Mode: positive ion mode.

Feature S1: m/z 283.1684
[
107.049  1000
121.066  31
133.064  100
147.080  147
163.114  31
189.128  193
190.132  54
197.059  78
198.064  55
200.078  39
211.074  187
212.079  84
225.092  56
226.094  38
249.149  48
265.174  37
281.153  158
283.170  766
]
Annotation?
C19H23O2+; most likely C19H22O2 as [M+H]+. No structure assigned. Confidence 0.79. It comes off at 3.8 min.

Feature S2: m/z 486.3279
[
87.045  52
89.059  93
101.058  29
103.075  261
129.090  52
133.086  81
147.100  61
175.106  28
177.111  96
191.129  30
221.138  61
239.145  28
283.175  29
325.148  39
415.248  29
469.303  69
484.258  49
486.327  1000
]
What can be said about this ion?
Fragments with one fitting formula: 89.059 C4H9O2+, 87.045 C4H7O2+. Possible markers: 89.059 (polyethylene glycol unit). It comes off at 3.8 min.

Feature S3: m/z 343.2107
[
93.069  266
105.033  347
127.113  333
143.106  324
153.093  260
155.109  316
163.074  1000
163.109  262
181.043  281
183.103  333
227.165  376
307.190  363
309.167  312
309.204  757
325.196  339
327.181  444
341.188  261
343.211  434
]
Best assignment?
Best ion formula, uncertain: C18H31O6+. It comes off at 3.8 min.

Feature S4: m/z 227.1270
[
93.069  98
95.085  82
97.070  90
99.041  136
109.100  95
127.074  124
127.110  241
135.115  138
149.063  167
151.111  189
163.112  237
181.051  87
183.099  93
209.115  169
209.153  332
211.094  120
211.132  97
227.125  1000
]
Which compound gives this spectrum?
The ion is C12H19O4+. It comes off at 3.9 min.

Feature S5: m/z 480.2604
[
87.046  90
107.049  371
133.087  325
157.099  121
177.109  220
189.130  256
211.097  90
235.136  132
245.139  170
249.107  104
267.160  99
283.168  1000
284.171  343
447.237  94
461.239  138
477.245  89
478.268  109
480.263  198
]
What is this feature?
Best ion formula, uncertain: C25H38NO8+. Confidence 0.81. It comes off at 3.9 min.

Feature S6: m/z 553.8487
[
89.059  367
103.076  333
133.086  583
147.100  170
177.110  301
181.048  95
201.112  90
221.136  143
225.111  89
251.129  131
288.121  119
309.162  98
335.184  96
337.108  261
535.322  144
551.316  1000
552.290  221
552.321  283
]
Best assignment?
Fragments with one fitting formula: 103.076 C5H11O2+, 89.059 C4H9O2+. Possible markers: 89.059 (polyethylene glycol unit). It comes off at 3.9 min.

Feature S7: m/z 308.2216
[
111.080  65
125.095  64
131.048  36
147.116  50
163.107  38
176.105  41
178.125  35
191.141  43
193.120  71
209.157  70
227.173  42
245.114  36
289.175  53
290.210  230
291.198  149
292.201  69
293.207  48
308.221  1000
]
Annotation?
The ion is C18H30NO3+. It comes off at 3.9 min.

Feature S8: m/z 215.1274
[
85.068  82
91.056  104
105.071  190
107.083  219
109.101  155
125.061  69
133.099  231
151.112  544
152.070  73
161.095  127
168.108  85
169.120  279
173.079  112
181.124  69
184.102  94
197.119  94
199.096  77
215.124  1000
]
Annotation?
Mass differences fit C3H6 to 173.079, 3 H2O to 161.095, CH2O2 + H2O to 151.112. Fragments with one fitting formula: 151.112 C10H15O+, 109.101 C8H13+. It comes off at 3.9 min.

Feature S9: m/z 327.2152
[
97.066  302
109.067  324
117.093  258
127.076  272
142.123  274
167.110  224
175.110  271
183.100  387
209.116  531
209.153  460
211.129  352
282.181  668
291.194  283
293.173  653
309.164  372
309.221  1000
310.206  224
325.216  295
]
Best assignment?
Best ion formula, uncertain: C18H31O5+. A better scan would help confirm this. It comes off at 4.0 min.

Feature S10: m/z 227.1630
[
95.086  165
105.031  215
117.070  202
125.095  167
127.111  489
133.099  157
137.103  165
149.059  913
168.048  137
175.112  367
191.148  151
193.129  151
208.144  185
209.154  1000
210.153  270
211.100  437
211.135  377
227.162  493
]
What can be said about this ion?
Best ion formula, uncertain: C13H23O3+. Much of the strong signal is not assigned to this ion. It comes off at 4.0 min.

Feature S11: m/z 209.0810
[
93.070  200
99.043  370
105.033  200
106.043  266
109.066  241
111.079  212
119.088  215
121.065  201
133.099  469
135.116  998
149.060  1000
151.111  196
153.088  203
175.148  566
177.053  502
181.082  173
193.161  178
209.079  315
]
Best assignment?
The ion is C11H13O4+. Much of the strong signal is not assigned to this ion. It comes off at 4.0 min.

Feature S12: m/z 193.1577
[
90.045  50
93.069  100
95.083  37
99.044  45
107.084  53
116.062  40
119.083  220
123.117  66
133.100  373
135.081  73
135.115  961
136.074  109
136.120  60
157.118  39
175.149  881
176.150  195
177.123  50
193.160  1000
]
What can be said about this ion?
C13H21O+; most likely C13H20O as [M+H]+. No structure assigned. Confidence 0.78. It comes off at 4.0 min.
Structure candidates for C13H20O [M+H]+, most likely first: 9% 1-(3-methyl-6-prop-1-en-2-ylcyclohex-2-en-1-yl)propan-2-one, C=C(C)C1CCC(C)=CC1CC(C)=O; 8% CC(=O)CCC1=C(C)C=CCC1(C)C; 83% other

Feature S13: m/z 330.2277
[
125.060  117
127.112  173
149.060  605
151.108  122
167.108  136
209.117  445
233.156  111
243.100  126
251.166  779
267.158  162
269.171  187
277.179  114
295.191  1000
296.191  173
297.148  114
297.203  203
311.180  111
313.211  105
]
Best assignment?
The ion is C17H32NO5+. It comes off at 4.0 min.

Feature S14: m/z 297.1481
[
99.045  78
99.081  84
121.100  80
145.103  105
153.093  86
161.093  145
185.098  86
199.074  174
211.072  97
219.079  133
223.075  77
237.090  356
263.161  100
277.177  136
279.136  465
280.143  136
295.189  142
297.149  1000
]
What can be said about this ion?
C19H21O3+; most likely C19H20O3 as [M+H]+. No structure assigned. It comes off at 4.0 min.

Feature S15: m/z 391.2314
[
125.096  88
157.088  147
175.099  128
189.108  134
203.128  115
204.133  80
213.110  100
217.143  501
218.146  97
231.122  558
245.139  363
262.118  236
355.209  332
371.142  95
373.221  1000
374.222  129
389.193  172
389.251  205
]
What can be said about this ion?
Best ion formula, uncertain: C19H35O8+. It comes off at 4.1 min.

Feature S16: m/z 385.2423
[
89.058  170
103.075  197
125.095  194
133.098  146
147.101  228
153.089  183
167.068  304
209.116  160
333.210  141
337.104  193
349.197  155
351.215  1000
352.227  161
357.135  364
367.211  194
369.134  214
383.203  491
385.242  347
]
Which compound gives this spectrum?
Best ion formula, uncertain: C17H37O9+. Much of the strong signal is not assigned to this ion. It comes off at 4.1 min.

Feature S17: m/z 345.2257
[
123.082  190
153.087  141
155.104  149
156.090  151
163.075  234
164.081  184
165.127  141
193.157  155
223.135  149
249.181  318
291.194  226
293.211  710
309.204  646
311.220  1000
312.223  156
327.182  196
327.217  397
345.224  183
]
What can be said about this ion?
Best ion formula, uncertain: C18H33O6+. It comes off at 4.1 min.

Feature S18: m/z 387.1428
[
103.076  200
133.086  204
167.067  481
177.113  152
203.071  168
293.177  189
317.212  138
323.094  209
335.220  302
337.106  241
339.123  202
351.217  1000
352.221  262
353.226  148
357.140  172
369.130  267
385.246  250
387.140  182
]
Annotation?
Best ion formula, uncertain: C21H23O7+. Much of the strong signal is not assigned to this ion. It comes off at 4.1 min.

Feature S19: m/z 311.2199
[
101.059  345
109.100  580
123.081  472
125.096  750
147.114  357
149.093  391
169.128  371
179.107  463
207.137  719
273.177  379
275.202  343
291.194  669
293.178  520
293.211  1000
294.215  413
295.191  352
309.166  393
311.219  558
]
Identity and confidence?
Best ion formula, uncertain: C18H31O4+. It comes off at 4.1 min.

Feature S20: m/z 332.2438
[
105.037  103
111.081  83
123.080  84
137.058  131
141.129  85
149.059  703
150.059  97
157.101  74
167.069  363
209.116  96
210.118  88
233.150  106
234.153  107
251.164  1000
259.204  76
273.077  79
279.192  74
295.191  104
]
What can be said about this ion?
Best ion formula, uncertain: C17H34NO5+. Confidence 0.57. It comes off at 4.1 min.

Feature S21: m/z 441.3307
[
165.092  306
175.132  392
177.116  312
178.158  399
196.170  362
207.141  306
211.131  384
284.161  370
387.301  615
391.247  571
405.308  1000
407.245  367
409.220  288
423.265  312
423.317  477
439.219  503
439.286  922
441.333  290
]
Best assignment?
Best ion formula, uncertain: C24H45N2O5+. A better scan would help confirm this. It comes off at 4.1 min.

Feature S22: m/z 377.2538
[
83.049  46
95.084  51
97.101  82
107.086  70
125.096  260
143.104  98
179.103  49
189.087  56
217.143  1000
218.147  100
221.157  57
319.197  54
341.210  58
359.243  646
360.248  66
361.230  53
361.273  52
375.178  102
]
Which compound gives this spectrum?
Best ion formula, uncertain: C19H37O7+. It comes off at 4.1 min.

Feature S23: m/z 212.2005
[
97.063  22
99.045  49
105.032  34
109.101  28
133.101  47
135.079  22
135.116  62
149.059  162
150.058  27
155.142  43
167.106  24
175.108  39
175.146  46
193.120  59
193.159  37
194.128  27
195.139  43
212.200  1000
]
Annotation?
Best ion formula, uncertain: C13H26NO+. It comes off at 4.2 min.

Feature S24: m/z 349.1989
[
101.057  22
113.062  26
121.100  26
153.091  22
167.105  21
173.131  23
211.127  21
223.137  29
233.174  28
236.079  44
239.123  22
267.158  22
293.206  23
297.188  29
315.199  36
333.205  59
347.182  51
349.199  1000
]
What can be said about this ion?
Best ion formula, uncertain: C20H29O5+. A better scan would help confirm this. It comes off at 4.2 min.

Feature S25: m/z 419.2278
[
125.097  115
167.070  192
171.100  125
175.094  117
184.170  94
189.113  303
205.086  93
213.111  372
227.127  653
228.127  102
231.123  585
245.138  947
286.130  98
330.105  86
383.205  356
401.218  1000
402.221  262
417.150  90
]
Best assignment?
Best ion formula, uncertain: C20H35O9+. It comes off at 4.3 min.

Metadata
Species named by the depositors: Homo sapiens
MS platform: maXis
Preparation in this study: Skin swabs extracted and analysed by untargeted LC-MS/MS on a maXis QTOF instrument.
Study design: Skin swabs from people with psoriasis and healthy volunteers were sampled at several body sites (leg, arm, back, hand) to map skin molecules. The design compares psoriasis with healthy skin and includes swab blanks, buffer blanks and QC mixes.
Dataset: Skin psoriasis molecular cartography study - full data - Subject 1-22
